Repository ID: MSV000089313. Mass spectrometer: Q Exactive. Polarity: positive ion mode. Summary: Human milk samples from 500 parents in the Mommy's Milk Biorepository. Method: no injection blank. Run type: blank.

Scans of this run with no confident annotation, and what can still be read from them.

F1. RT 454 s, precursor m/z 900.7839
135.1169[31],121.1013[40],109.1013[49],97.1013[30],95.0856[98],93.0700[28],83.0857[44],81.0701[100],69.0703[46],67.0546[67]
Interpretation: Small ions: 135.1169 C10H15+, 121.1013 C9H13+, 109.1013 C8H13+, 97.1013 C7H13+, 95.0856 C7H11+, 93.0700 C7H9+, 83.0857 C6H11+, 81.0701 C6H9+, 69.0703 C5H9+, 67.0546 C5H7+.

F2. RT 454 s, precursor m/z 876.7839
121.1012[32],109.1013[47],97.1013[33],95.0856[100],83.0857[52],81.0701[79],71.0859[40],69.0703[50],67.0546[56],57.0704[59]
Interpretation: Small ions: 121.1012 C9H13+, 109.1013 C8H13+, 97.1013 C7H13+, 95.0856 C7H11+, 83.0857 C6H11+, 81.0701 C6H9+, 71.0859 C5H11+, 69.0703 C5H9+, 67.0546 C5H7+, 57.0704 C4H9+.

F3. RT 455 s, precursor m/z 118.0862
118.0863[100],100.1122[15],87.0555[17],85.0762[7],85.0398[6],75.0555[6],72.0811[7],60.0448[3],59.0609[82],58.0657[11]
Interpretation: Ion formula C5H12NO2+; adduct and structure open. Some main peaks are unassigned, so the spectrum may be mixed.

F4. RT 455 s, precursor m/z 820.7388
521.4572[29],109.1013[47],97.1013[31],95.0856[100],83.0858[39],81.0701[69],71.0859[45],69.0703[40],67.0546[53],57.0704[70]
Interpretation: Likely formula C51H94O6 ([M+NH4]+, ion C51H98NO6+).
Fragment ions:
- 57.0704 C4H9+
- 67.0546 C5H7+
- 69.0703 C5H9+
- 71.0859 C5H11+
- 81.0701 C6H9+
- 83.0858 C6H11+
- 95.0856 C7H11+
- 97.1013 C7H13+
- 109.1013 C8H13+
- 521.4572 C33H61O4+

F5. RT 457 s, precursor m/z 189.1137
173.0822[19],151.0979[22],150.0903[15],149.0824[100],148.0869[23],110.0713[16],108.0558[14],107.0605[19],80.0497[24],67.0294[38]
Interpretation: Tentative composition C10H13N4+. This spectrum alone may not be enough to confirm it.
Fragment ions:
- 67.0294 C3H3N2+
- 80.0497 C5H6N+
- 107.0605 C6H7N2+ (loss of C4H6N2)
- 108.0558 C5H6N3+ (loss of C5H7N)
- 110.0713 C5H8N3+ (loss of C5H5N)
- 148.0869 C8H10N3+ (loss of C2H3N)
- 149.0824 C7H9N4+ (loss of C3H4)
- 150.0903 C7H10N4+•
- 151.0979 C7H11N4+ (loss of C3H2)
- 173.0822 C9H9N4+ (loss of CH4)

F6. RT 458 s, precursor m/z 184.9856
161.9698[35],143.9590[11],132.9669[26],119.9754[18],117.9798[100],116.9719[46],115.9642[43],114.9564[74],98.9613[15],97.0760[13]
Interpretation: Reads as inorganic or metal-containing ion. This scan alone may not settle the call.

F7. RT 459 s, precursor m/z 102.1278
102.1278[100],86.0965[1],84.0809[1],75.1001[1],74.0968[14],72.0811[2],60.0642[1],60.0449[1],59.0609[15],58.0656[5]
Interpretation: Ion formula C6H16N+; adduct and structure open. Likely class: Organonitrogen compounds.
Fragment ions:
- 58.0656 C3H8N+ (loss of C3H8)
- 72.0811 C4H10N+ (loss of C2H6)
- 74.0968 C4H12N+ (loss of C2H4)
- 86.0965 C5H12N+ (loss of CH4)
- 102.1278 precursor

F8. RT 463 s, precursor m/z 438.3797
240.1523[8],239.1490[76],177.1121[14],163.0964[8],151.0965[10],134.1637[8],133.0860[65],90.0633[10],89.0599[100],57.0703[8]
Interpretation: Likely formula C23H48O6 ([M+NH4]+, ion C23H52NO6+). Likely class: Organooxygen compounds.
Fragment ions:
- 57.0703 C4H9+
- 151.0965 C6H15O4+
- 163.0964 C7H15O4+
- 239.1490 C10H23O6+
Structure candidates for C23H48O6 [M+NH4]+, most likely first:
- 0.13 2-[2-[2-[2-(2-tridecoxyethoxy)ethoxy]ethoxy]ethoxy]ethanol, CCCCCCCCCCCCCOCCOCCOCCOCCOCCO
- 0.08 CCCCCCCCCCCC(C)OCCOCCOCCOCCOCCO (in silico)
- 0.03 CCCCCCCC(CCCCC)OCCOCCOCCOCCOCCO
- 0.76 not listed

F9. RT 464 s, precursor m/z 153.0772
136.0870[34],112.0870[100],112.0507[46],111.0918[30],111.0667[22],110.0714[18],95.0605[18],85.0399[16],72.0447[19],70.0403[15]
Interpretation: Tentative composition C6H9N4O+.
Fragment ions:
- 72.0447 C3H6NO+ (loss of C3H3N3)
- 85.0399 C3H5N2O+ (loss of C3H4N2)
- 95.0605 C5H7N2+ (loss of CH2N2O)
- 110.0714 C5H8N3+ (loss of HNCO)
- 111.0667 C4H7N4+ (loss of C2H2O)
- 112.0507 C4H6N3O+ (loss of C2H3N)

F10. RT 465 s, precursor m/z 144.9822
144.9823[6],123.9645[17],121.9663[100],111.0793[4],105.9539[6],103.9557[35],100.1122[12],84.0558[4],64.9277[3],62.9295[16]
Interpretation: Reads as inorganic or metal-containing ion.

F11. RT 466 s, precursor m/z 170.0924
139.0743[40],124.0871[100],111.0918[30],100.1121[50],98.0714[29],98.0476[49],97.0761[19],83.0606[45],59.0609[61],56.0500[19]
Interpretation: Likely formula C7H11N3O2 ([M+H]+, ion C7H12N3O2+).
Fragment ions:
- 56.0500 C3H6N+
- 59.0609 C2H7N2+
- 83.0606 C4H7N2+ (loss of C3H5NO2)
- 97.0761 C5H9N2+ (loss of C2H3NO2)
- 98.0714 C4H8N3+ (loss of C3H4O2)
- 111.0918 C6H11N2+ (loss of CHNO2)
- 124.0871 C6H10N3+ (loss of CH2O2)
- 139.0743 C6H9N3O+•

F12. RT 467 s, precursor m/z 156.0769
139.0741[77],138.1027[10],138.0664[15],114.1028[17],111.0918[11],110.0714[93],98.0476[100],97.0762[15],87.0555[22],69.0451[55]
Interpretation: [M+H]+ of C6H9N3O2, probably histidine, NC(Cc1c[nH]cn1)C(=O)O.
Fragment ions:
- 69.0451 C3H5N2+ (loss of C3H5NO2)
- 87.0555 C3H7N2O+ (loss of C3H3NO)
- 97.0762 C5H9N2+ (loss of CHNO2)
- 110.0714 C5H8N3+ histidine immonium
- 138.0664 C6H8N3O+ (loss of H2O)
- 139.0741 C6H9N3O+•
Structure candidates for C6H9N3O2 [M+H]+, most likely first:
- 0.76 histidine, NC(Cc1c[nH]cn1)C(=O)O
- 0.24 not listed

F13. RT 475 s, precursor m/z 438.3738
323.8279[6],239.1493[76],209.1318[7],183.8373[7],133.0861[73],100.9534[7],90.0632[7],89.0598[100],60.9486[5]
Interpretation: Small ions: 133.0861 C6H13O3+, 89.0598 C4H9O2+. Often a marker: 133.0861 (polyethylene glycol unit), 89.0598 (polyethylene glycol unit); isomers are possible.

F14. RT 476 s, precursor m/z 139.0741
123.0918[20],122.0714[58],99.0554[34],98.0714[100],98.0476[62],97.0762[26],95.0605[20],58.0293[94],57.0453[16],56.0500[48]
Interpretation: Small ions: 122.0714 C6H8N3+, 99.0554 C4H7N2O+, 98.0714 C4H8N3+, 97.0762 C5H9N2+, 95.0605 C5H7N2+.

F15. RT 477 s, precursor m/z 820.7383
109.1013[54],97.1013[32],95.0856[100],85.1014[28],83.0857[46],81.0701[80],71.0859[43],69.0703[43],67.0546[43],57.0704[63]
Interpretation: Likely formula C51H94O6 ([M+NH4]+, ion C51H98NO6+).
Fragment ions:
- 57.0704 C4H9+
- 67.0546 C5H7+
- 69.0703 C5H9+
- 71.0859 C5H11+
- 81.0701 C6H9+
- 83.0857 C6H11+
- 85.1014 C6H13+
- 95.0856 C7H11+
- 97.1013 C7H13+
- 109.1013 C8H13+

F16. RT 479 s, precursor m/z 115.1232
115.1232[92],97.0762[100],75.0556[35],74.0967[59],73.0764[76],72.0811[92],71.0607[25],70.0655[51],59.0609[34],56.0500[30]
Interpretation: Ion formula C6H15N2+; adduct and structure open. Likely class: Organonitrogen compounds.
Fragment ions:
- 56.0500 C3H6N+ (loss of C3H9N)
- 59.0609 C2H7N2+ (loss of C4H8)
- 70.0655 C4H8N+ (loss of C2H7N)
- 71.0607 C3H7N2+ (loss of C3H8)
- 72.0811 C4H10N+ (loss of C2H5N)
- 73.0764 C3H9N2+ (loss of C3H6)
- 74.0967 C4H12N+ (loss of C2H3N)
- 115.1232 precursor

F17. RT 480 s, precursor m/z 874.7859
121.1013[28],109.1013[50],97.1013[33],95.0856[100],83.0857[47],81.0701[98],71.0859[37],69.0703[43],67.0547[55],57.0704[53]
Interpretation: Tentative composition C55H104NO6+.
Fragment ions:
- 57.0704 C4H9+
- 67.0547 C5H7+
- 69.0703 C5H9+
- 71.0859 C5H11+
- 81.0701 C6H9+
- 83.0857 C6H11+
- 95.0856 C7H11+
- 97.1013 C7H13+
- 109.1013 C8H13+
- 121.1013 C9H13+

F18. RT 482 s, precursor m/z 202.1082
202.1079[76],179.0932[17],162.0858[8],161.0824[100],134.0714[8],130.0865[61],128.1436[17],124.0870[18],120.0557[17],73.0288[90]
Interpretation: Ion formula C9H16NO4+; adduct and structure open. This scan alone may not settle the call.

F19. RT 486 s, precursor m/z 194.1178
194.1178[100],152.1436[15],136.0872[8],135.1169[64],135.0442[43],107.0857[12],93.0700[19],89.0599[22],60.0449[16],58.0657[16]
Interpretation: Ion formula C11H16NO2+; adduct and structure open. This scan alone may not settle the call.
Fragment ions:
- 58.0657 C3H8N+
- 60.0449 C2H6NO+
- 93.0700 C7H9+
- 107.0857 C8H11+ (loss of C3H5NO2)
- 135.0442 C8H7O2+ (loss of C3H9N)
- 135.1169 C10H15+ (loss of CHNO2)
- 194.1178 precursor
Structure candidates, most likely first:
- 0.30 3,4-Methylenedioxy-N-methylamphetamine (MDMA), CNC(C)Cc1ccc2c(c1)OCO2 as [M+H]+
- 0.04 1,3-Benzodioxolylbutanamine, CCC(N)Cc1ccc2c(c1)OCO2 as [M+H]+
- 0.03 (3-carboxyphenyl)methyl-trimethylazanium, C[N+](C)(C)Cc1cccc(C(=O)O)c1 as [M]+
- 0.03 (4-carboxyphenyl)methyl-trimethylazanium, C[N+](C)(C)Cc1ccc(C(=O)O)cc1 as [M]+
- 0.60 not listed

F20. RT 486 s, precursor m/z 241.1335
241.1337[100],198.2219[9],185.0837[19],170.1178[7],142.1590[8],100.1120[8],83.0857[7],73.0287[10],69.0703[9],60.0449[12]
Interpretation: Tentative composition C15H17N2O+. This scan alone may not settle the call.

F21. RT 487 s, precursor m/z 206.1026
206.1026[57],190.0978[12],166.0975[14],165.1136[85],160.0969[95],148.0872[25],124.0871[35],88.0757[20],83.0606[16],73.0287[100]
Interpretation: Tentative composition C8H16NO5+.
Fragment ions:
- 73.0287 C3H5O2+
- 88.0757 C4H10NO+
- 160.0969 C7H14NO3+ (loss of CH2O2)
- 206.1026 precursor

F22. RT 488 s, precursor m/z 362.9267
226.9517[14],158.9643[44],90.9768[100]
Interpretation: Likely salt cluster ion: C5H5O10Na6+.

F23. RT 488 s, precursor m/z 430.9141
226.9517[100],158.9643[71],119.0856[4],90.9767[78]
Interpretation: Reads as inorganic or metal-containing ion.

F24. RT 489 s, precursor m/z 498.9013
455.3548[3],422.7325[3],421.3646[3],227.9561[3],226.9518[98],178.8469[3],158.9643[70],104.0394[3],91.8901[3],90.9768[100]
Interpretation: Likely salt cluster ion: C7H3O10F6Na6+.

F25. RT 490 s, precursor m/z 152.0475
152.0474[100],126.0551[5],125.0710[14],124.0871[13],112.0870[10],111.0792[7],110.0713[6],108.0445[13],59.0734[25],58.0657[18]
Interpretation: Ion formula C6H11KNO+; adduct and structure open. This ion alone may not settle the call.

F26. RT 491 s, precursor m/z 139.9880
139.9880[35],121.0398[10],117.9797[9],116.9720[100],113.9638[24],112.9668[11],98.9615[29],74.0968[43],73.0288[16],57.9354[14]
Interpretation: Reads as inorganic or metal-containing ion.

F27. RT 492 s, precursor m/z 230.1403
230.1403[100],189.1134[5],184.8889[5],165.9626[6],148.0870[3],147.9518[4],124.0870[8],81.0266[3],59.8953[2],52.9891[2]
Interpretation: Ion formula C12H16N5+; adduct and structure open. This scan alone may not settle the call.

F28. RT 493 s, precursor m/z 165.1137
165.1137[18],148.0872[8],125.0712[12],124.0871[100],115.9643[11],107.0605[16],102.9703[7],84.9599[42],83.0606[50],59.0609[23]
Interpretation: Ion formula C8H13N4+; adduct and structure open. This scan alone may not settle the call.
Fragment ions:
- 59.0609 C2H7N2+
- 83.0606 C4H7N2+ (loss of C4H6N2)
- 107.0605 C6H7N2+ (loss of C2H6N2)
- 124.0871 C6H10N3+ (loss of C2H3N)
- 148.0872 C8H10N3+ (loss of NH3)
- 165.1137 precursor

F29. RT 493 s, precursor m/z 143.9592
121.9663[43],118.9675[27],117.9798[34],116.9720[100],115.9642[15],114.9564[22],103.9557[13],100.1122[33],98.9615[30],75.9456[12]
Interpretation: Reads as inorganic or metal-containing ion.

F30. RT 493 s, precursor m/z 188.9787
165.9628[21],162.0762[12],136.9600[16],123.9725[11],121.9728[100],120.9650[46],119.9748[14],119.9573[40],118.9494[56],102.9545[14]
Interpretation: Reads as inorganic or metal-containing ion.
